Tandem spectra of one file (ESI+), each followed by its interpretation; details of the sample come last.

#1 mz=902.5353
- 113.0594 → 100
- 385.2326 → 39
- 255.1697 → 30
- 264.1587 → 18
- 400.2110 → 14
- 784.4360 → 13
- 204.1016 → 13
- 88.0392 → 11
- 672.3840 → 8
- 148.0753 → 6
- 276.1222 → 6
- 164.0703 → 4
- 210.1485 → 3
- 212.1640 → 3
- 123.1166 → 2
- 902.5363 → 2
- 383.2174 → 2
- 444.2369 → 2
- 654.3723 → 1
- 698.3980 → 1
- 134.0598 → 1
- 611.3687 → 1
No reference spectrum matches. No formula scored well. Fragments with one fitting formula: 113.0594 C6H9O2+, 88.0392 C3H6NO2+. It comes off at 6.7 min.

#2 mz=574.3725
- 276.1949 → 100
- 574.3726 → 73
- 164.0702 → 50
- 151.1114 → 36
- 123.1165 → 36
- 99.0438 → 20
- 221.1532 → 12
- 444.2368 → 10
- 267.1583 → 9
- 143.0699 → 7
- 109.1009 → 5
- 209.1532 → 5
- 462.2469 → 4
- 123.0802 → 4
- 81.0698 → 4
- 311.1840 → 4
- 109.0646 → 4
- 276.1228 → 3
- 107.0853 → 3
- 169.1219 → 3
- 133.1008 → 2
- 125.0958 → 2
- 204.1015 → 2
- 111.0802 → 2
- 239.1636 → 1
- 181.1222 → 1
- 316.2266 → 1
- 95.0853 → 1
Ion C33H52NO7+, likely [M+H]+ of C33H51NO7; structure open. It comes off at 6.7 min.
Annotated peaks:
- 81.0698 = C6H9+
- 99.0438 = C5H7O2+
- 109.1009 = C8H13+
- 123.0802 = C8H11O+
- 123.1165 = C9H15+
- 143.0699 = C7H11O3+
- 151.1114 = C10H15O+
- 164.0702 = C9H10NO2+
- 209.1532 = C13H21O2+
- 221.1532 = C14H21O2+
- 267.1583 = C15H23O4+
- 276.1949 = C17H26NO2+
- 311.1840 = C17H27O5+
- 444.2368 = C25H34NO6+
- 462.2469 = C25H36NO7+
- 574.3726 = precursor

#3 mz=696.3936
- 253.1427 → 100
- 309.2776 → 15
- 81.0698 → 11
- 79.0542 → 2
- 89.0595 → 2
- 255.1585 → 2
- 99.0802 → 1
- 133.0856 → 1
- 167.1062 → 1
Best ion formula, uncertain: C36H58NO12+. It comes off at 6.7 min.
Annotated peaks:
- 81.0698 = C6H9+
- 253.1427 = C14H21O4+
- 309.2776 = C20H37O2+

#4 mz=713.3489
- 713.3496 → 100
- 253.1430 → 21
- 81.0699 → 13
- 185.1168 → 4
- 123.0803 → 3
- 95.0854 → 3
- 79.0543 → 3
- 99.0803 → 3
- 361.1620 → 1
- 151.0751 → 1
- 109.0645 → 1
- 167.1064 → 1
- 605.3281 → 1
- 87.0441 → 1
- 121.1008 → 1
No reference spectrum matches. Tentative formulas, best first: C32H58O15P+ (score 0.42, explains 100%); C37H54NaO12+ (score 0.32, explains 100%). Fragments with one fitting formula: 123.0803 C8H11O+, 109.0645 C7H9O+, 99.0803 C6H11O+, 95.0854 C7H11+, 81.0699 C6H9+, 79.0543 C6H7+. It comes off at 6.8 min.

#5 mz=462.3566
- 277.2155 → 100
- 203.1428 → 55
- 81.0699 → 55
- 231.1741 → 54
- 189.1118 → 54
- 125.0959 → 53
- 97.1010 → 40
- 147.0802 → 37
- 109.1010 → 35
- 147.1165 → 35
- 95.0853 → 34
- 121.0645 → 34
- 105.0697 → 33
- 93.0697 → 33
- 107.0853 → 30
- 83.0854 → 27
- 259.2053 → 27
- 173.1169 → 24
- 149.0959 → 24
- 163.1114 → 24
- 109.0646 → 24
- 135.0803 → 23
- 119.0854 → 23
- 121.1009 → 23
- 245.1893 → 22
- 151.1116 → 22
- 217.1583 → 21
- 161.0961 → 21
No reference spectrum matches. Tentative formulas, best first: C28H48NO4+ (score 0.89, explains 100%). The first would be C28H47NO4 as [M+H]+. Assuming C28H48NO4+: main product ions: 277.2155 C18H29O2+, 259.2053 C18H27O+, 245.1893 C17H25O+, 231.1741 C16H23O+, 217.1583 C15H21O+, 203.1428 C14H19O+, 189.1118 C9H17O4+, 173.1169 C9H17O3+, 163.1114 C11H15O+, 161.0961 C11H13O+, 151.1116 C10H15O+, 149.0959 C10H13O+, 147.1165 C11H15+, 147.0802 C10H11O+, 135.0803 C9H11O+, 125.0959 C8H13O+, 121.1009 C9H13+, 121.0645 C8H9O+, 119.0854 C9H11+, 109.1010 C8H13+, 109.0646 C7H9O+, 107.0853 C8H11+, 105.0697 C8H9+, 97.1010 C7H13+, 95.0853 C7H11+, 93.0697 C7H9+, 83.0854 C6H11+, 81.0699 C6H9+. It comes off at 6.8 min.

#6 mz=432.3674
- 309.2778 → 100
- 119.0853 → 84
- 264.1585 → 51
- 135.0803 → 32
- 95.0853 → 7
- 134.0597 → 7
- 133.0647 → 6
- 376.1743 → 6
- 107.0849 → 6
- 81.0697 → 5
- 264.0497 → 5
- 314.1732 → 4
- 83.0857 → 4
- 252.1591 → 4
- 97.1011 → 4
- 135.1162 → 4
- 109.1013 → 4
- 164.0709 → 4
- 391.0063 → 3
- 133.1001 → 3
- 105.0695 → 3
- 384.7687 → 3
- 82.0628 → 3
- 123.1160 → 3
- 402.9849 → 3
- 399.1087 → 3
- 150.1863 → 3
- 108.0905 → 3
Ion C24H50NO5+, likely [M+NH4]+ of C24H46O5; structure open. Some main peaks are unassigned, so the spectrum may be mixed. It comes off at 6.8 min.

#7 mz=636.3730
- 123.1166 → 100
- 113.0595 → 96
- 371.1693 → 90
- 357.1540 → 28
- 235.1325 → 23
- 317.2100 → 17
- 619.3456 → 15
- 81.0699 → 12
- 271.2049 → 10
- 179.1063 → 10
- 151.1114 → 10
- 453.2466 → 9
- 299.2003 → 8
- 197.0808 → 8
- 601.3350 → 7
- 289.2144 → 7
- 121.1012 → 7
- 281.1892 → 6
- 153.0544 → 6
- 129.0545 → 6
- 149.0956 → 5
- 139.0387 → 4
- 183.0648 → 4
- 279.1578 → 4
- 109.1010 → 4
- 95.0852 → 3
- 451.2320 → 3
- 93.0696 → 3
Ion C34H54NO10+, likely [M+NH4]+ of C34H50O10; structure open. It comes off at 6.9 min.
Annotated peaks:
- 81.0699 = C6H9+
- 113.0595 = C6H9O2+
- 121.1012 = C9H13+
- 123.1166 = C9H15+
- 129.0545 = C6H9O3+
- 139.0387 = C7H7O3+
- 149.0956 = C10H13O+
- 151.1114 = C10H15O+
- 153.0544 = C8H9O3+
- 179.1063 = C11H15O2+
- 183.0648 = C9H11O4+
- 197.0808 = C10H13O4+
- 235.1325 = C14H19O3+
- 271.2049 = C19H27O+
- 279.1578 = C16H23O4+
- 281.1892 = C20H25O+
- 289.2144 = C19H29O2+
- 299.2003 = C20H27O2+
- 317.2100 = C20H29O3+
- 357.1540 = C17H25O8+
- 371.1693 = C18H27O8+
- 453.2466 = C24H37O8+
- 601.3350 = C34H49O9+ loss of H2O + NH3
- 619.3456 = C34H51O10+ loss of NH3

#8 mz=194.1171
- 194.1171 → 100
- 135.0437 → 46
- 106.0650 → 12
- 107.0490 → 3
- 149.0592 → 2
[M+H]+ of C11H15NO2; best candidate, uncertain: 2-phenyl-2-(propylamino)acetic acid, CCCNC(C(=O)O)c1ccccc1. It comes off at 6.9 min.
Annotated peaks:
- 106.0650 = C7H8N+ loss of C4H8O2
- 107.0490 = C7H7O+ loss of C4H9NO
- 135.0437 = C8H7O2+ loss of C3H9N
- 149.0592 = C9H9O2+ loss of C2H7N
- 194.1171 = precursor
Candidates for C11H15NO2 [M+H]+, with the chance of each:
- 2-phenyl-2-(propylamino)acetic acid, CCCNC(C(=O)O)c1ccccc1 52%
- 2-phenyl-2-(propan-2-ylamino)acetic acid, CC(C)NC(C(=O)O)c1ccccc1 4%
- something else 44%

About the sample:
Species: Homo sapiens
Acquired on: Q Exactive
This injection: clinical group: no disease reported; method: C18 reverse phase, ESI positive, Q Exactive; extract: methanol-water (1:1); material: tooth powder
Title: phase2 1000 teeth
